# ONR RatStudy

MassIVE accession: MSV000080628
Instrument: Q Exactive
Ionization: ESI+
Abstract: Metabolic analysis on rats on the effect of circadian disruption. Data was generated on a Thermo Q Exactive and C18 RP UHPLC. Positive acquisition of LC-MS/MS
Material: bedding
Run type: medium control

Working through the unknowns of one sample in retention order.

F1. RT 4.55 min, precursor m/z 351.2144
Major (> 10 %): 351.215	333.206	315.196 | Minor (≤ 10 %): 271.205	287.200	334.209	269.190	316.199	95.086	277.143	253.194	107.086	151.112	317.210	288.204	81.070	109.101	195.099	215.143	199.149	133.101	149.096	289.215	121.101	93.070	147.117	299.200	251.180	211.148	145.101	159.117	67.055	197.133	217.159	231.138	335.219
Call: Best ion formula, uncertain: C20H31O5+. A better scan would help confirm this. Confidence 0.53.
Peak formulas, by exact mass: 351.215 precursor; 333.206 C20H29O4+ (loss of H2O); 315.196 C20H27O3+ (loss of 2 H2O); 289.215 C19H29O2+ (loss of CH2O3); 287.200 C19H27O2+ (loss of CH2O2 + H2O); 277.143 C16H21O4+ (loss of C4H10O); 271.205 C19H27O+ (loss of CH4O4); 269.190 C19H25O+ (loss of CH6O4); 253.194 C19H25+ (loss of CH6O5); 251.180 C19H23+ (loss of CH8O5); 231.138 C15H19O2+ (loss of C5H12O3); 217.159 C15H21O+ (loss of C5H10O4); 215.143 C15H19O+ (loss of C5H12O4); 199.149 C15H19+ (loss of C5H12O5); 159.117 C12H15+ (loss of C8H16O5); 151.112 C10H15O+; 149.096 C10H13O+; 147.117 C11H15+; 145.101 C11H13+; 133.101 C10H13+; 121.101 C9H13+; 109.101 C8H13+; 107.086 C8H11+; 95.086 C7H11+; 93.070 C7H9+; 81.070 C6H9+; 67.055 C5H7+

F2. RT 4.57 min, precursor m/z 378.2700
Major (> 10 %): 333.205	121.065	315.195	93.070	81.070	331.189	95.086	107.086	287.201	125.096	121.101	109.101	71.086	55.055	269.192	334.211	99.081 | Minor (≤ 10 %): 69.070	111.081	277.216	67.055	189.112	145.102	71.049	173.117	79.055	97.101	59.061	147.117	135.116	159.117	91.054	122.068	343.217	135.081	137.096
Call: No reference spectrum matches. Formula: undetermined. Small ions: 145.102 C11H13+, 121.101 C9H13+, 111.081 C7H11O+, 109.101 C8H13+, 107.086 C8H11+, 97.101 C7H13+, 95.086 C7H11+, 93.070 C7H9+, 81.070 C6H9+, 79.055 C6H7+, 71.086 C5H11+, 71.049 C4H7O+, 69.070 C5H9+, 67.055 C5H7+, 59.061 C2H7N2+, 55.055 C4H7+.

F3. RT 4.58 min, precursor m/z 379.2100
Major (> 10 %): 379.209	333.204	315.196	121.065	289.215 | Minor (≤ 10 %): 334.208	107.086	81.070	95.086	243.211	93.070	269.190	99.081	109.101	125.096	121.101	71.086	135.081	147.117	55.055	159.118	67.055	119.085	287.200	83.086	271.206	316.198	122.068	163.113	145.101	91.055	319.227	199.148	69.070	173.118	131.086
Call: Best ion formula, uncertain: C19H32NaO6+. Another ion of the same compound would help confirm this. Confidence 0.82.
Peak formulas, by exact mass: 379.209 precursor; 333.204 C18H30NaO4+ (loss of CH2O2); 287.200 C19H27O2+ (loss of H5NaO4); 243.211 C18H27+ (loss of CH5NaO6); 199.148 C15H19+ (loss of C4H13NaO6); 173.118 C9H17O3+; 159.118 C12H15+; 147.117 C11H15+; 145.101 C11H13+; 135.081 C9H11O+; 131.086 C10H11+; 125.096 C8H13O+; 121.101 C9H13+; 121.065 C8H9O+; 119.085 C9H11+; 109.101 C8H13+; 107.086 C8H11+; 99.081 C6H11O+; 95.086 C7H11+; 93.070 C7H9+; 91.055 C7H7+; 83.086 C6H11+; 81.070 C6H9+; 71.086 C5H11+; 69.070 C5H9+; 67.055 C5H7+; 55.055 C4H7+

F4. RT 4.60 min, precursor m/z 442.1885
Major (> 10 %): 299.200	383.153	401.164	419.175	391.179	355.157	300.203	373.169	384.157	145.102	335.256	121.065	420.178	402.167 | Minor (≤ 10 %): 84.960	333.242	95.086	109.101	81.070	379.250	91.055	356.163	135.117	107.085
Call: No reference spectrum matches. Formula: undetermined. Small ions: 145.102 C11H13+, 95.086 C7H11+.

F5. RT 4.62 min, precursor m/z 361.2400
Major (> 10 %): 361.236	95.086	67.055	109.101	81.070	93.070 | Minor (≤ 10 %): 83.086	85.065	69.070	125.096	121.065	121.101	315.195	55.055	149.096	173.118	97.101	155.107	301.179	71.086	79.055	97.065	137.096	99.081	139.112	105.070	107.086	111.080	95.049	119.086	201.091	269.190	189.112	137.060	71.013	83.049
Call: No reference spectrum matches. Formula candidates: C19H37O4S+ 0.17. Small ions: 173.118 C9H17O3+, 139.112 C9H15O+, 137.096 C9H13O+, 125.096 C8H13O+, 121.101 C9H13+, 121.065 C8H9O+, 119.086 C9H11+, 109.101 C8H13+, 107.086 C8H11+, 105.070 C8H9+, 97.101 C7H13+, 95.086 C7H11+, 93.070 C7H9+, 85.065 C5H9O+, 83.086 C6H11+, 83.049 C5H7O+, 81.070 C6H9+, 79.055 C6H7+, 71.086 C5H11+, 71.013 C3H3O2+, 69.070 C5H9+, 67.055 C5H7+, 55.055 C4H7+.

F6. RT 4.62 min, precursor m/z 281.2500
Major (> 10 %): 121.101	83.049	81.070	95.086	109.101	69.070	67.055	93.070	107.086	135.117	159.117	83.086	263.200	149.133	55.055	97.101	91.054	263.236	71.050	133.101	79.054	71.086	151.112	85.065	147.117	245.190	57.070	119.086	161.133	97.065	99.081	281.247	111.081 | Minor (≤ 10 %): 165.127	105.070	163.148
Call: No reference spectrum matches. Formula: undetermined. Small ions: 81.070 C6H9+, 79.054 C6H7+, 71.086 C5H11+, 71.050 C4H7O+, 69.070 C5H9+, 67.055 C5H7+, 57.070 C4H9+, 55.055 C4H7+.

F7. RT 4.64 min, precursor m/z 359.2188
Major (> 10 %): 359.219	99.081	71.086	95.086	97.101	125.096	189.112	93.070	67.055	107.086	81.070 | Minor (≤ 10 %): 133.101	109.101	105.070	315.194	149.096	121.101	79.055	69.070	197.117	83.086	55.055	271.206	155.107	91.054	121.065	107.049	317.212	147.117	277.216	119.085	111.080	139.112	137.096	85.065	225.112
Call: Best ion formula, uncertain: C20H32NaO4+. Confidence 0.86.
Peak formulas, by exact mass: 359.219 precursor; 317.212 C20H29O3+ (loss of H3NaO); 277.216 C18H29O2+ (loss of C2H3NaO2); 271.206 C19H27O+ (loss of CH5NaO3); 225.112 C12H17O4+ (loss of C8H15Na); 197.117 C11H17O3+ (loss of C9H15NaO); 189.112 C9H17O4+ (loss of C11H15Na); 155.107 C9H15O2+; 149.096 C10H13O+; 147.117 C11H15+; 139.112 C9H15O+; 137.096 C9H13O+; 133.101 C10H13+; 125.096 C8H13O+; 121.101 C9H13+; 121.065 C8H9O+; 119.085 C9H11+; 111.080 C7H11O+; 109.101 C8H13+; 107.086 C8H11+; 107.049 C7H7O+; 105.070 C8H9+; 99.081 C6H11O+; 97.101 C7H13+; 95.086 C7H11+; 93.070 C7H9+; 91.054 C7H7+; 85.065 C5H9O+; 83.086 C6H11+; 81.070 C6H9+; 79.055 C6H7+; 71.086 C5H11+; 69.070 C5H9+; 67.055 C5H7+; 55.055 C4H7+
Structure candidates for C20H32O4 [M+Na]+, most likely first: 26% Prostaglandin A1, CCCCCC(O)C=CC1C=CC(=O)C1CCCCCCC(=O)O; 74% something else

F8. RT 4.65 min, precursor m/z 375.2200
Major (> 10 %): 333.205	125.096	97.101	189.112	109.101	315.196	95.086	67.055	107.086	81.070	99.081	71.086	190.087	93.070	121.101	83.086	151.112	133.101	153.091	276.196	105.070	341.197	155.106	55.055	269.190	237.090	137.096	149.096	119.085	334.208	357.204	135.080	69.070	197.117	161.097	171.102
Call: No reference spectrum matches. Formula: undetermined. Small ions: 151.112 C10H15O+, 133.101 C10H13+, 121.101 C9H13+, 119.085 C9H11+, 109.101 C8H13+, 107.086 C8H11+, 105.070 C8H9+, 97.101 C7H13+, 95.086 C7H11+, 93.070 C7H9+, 83.086 C6H11+, 81.070 C6H9+, 71.086 C5H11+, 69.070 C5H9+, 67.055 C5H7+, 55.055 C4H7+.

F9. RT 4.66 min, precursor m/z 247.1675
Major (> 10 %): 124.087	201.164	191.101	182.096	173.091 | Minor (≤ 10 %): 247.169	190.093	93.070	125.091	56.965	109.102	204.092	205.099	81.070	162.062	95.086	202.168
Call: Composition C16H23O2+; not identified further. Possibly formed in the source.

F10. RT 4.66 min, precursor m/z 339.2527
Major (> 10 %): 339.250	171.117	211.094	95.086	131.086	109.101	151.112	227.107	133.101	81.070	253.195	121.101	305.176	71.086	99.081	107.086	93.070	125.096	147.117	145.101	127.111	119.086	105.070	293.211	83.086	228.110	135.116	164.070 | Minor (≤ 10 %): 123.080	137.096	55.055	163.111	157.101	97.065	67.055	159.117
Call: Best ion formula, uncertain: C18H36NaO4+. Another ion of the same compound would help confirm this. Confidence 0.69.
Peak formulas, by exact mass: 339.250 precursor; 211.094 C9H16NaO4+ (loss of C9H20); 163.111 C11H15O+ (loss of C7H21NaO3); 159.117 C12H15+ (loss of C6H21NaO4); 151.112 C10H15O+ (loss of C8H21NaO3); 147.117 C11H15+ (loss of C7H21NaO4); 145.101 C11H13+ (loss of C7H23NaO4); 137.096 C9H13O+; 135.116 C10H15+; 133.101 C10H13+; 131.086 C10H11+; 127.111 C8H15O+; 125.096 C8H13O+; 123.080 C8H11O+; 121.101 C9H13+; 119.086 C9H11+; 109.101 C8H13+; 107.086 C8H11+; 105.070 C8H9+; 99.081 C6H11O+; 97.065 C6H9O+; 95.086 C7H11+; 93.070 C7H9+; 83.086 C6H11+; 81.070 C6H9+; 71.086 C5H11+; 67.055 C5H7+; 55.055 C4H7+

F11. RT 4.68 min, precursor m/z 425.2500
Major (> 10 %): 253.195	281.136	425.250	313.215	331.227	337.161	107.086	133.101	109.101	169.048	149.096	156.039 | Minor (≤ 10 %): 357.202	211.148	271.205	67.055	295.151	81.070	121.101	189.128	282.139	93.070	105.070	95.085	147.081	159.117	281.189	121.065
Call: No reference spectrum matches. Formula candidates: C21H38NaO7+ 0.10. Small ions: 159.117 C12H15+, 133.101 C10H13+, 121.101 C9H13+, 109.101 C8H13+, 107.086 C8H11+, 105.070 C8H9+, 95.085 C7H11+, 93.070 C7H9+, 81.070 C6H9+, 67.055 C5H7+.

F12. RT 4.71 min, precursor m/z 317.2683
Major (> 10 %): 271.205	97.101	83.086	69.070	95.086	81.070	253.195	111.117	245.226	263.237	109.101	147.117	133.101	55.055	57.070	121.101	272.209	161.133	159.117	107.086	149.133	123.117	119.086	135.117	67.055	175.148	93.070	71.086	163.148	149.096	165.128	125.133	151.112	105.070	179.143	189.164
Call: Composition C18H37O4+; not identified further. Likely class: Fatty Acyls. Confidence 1.00.
Peak formulas, by exact mass: 263.237 C18H31O+ (loss of 3 H2O); 245.226 C18H29+ (loss of H8O4); 165.128 C11H17O+ (loss of C7H20O3); 163.148 C12H19+ (loss of C6H18O4); 161.133 C12H17+ (loss of C6H20O4); 159.117 C12H15+ (loss of C6H22O4); 151.112 C10H15O+ (loss of C8H22O3); 149.133 C11H17+ (loss of C7H20O4); 149.096 C10H13O+ (loss of C8H24O3); 147.117 C11H15+ (loss of C7H22O4); 135.117 C10H15+ (loss of C8H22O4); 133.101 C10H13+ (loss of C8H24O4); 125.133 C9H17+ (loss of C9H20O4); 123.117 C9H15+ (loss of C9H22O4); 121.101 C9H13+ (loss of C9H24O4); 119.086 C9H11+ (loss of C9H26O4); 111.117 C8H15+; 109.101 C8H13+; 107.086 C8H11+; 105.070 C8H9+; 97.101 C7H13+; 95.086 C7H11+; 93.070 C7H9+; 83.086 C6H11+; 81.070 C6H9+; 71.086 C5H11+; 69.070 C5H9+; 67.055 C5H7+; 57.070 C4H9+; 55.055 C4H7+

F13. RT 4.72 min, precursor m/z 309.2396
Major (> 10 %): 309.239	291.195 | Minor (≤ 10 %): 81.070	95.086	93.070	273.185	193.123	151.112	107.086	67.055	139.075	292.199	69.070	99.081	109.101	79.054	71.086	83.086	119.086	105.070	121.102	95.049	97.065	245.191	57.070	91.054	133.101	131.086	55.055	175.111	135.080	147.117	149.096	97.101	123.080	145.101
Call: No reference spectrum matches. Formula: undetermined. Small ions: 109.101 C8H13+, 107.086 C8H11+, 105.070 C8H9+, 97.101 C7H13+, 95.086 C7H11+, 93.070 C7H9+, 91.054 C7H7+, 83.086 C6H11+, 81.070 C6H9+, 79.054 C6H7+, 71.086 C5H11+, 69.070 C5H9+, 67.055 C5H7+, 57.070 C4H9+, 55.055 C4H7+.

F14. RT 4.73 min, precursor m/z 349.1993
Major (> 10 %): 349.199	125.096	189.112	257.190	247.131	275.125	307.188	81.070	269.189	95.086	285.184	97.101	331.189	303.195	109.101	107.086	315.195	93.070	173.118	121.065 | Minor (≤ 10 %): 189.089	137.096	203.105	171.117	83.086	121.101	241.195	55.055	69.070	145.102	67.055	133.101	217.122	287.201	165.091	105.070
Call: Likely formula C20H28O5 ([M+H]+, ion C20H29O5+). A better scan would help confirm this. Confidence 0.79.
Peak formulas, by exact mass: 349.199 precursor; 331.189 C20H27O4+ (loss of H2O); 303.195 C19H27O3+ (loss of CH2O2); 287.201 C19H27O2+ (loss of CH2O3); 285.184 C19H25O2+ (loss of CH2O2 + H2O); 269.189 C19H25O+ (loss of CH4O4); 257.190 C18H25O+ (loss of C2H4O4); 241.195 C18H25+ (loss of C2H4O5); 217.122 C14H17O2+ (loss of C6H12O3); 189.112 C9H17O4+ (loss of C11H12O); 173.118 C9H17O3+ (loss of C11H12O2); 171.117 C13H15+ (loss of C7H14O5); 165.091 C10H13O2+ (loss of C10H16O3); 145.102 C11H13+; 137.096 C9H13O+; 133.101 C10H13+; 125.096 C8H13O+; 121.101 C9H13+; 121.065 C8H9O+; 109.101 C8H13+; 107.086 C8H11+; 105.070 C8H9+; 97.101 C7H13+; 95.086 C7H11+; 93.070 C7H9+; 83.086 C6H11+; 81.070 C6H9+; 69.070 C5H9+; 67.055 C5H7+; 55.055 C4H7+
Structure candidates for C20H28O5 [M+H]+, most likely first: 15% Gibberellin A53, C=C1CC23CC1(O)CCC2C1(C)CCCC(C)(C(=O)O)C1C3C(=O)O; 8% Gibberellin A112, C=C1CC23CC1C(O)CC2C1(C)CCCC(C)(C(=O)O)C1C3C(=O)O; 5% C=C1CC23CC1CCC2C1(CO)CCCC(C)(C(=O)O)C1C3C(=O)O; 5% Gibberellin A14, C=C1CC23CC1CCC2C1(C)CCC(O)C(C)(C(=O)O)C1C3C(=O)O; 3% C=C1CC23CC1CCC2C1(C)CCCC(C)(C(=O)O)C1(O)C3C(=O)O; 64% something else

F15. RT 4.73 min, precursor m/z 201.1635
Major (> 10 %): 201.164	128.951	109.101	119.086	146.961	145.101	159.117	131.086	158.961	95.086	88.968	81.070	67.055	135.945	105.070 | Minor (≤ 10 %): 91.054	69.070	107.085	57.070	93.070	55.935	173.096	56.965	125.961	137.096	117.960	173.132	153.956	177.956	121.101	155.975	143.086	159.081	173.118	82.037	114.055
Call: Composition C15H21+; not identified further. Confidence 1.00.
Peak formulas, by exact mass: 201.164 precursor; 173.132 C13H17+ (loss of C2H4); 159.117 C12H15+ (loss of C3H6); 145.101 C11H13+ (loss of C4H8); 143.086 C11H11+ (loss of C4H10); 131.086 C10H11+ (loss of C5H10); 121.101 C9H13+ (loss of C6H8); 119.086 C9H11+ (loss of C6H10); 109.101 C8H13+ (loss of C7H8); 107.085 C8H11+ (loss of C7H10); 105.070 C8H9+ (loss of C7H12); 95.086 C7H11+ (loss of C8H10); 93.070 C7H9+ (loss of C8H12); 91.054 C7H7+ (loss of C8H14); 81.070 C6H9+ (loss of C9H12); 69.070 C5H9+ (loss of C10H12); 67.055 C5H7+ (loss of C10H14); 57.070 C4H9+ (loss of C11H12)
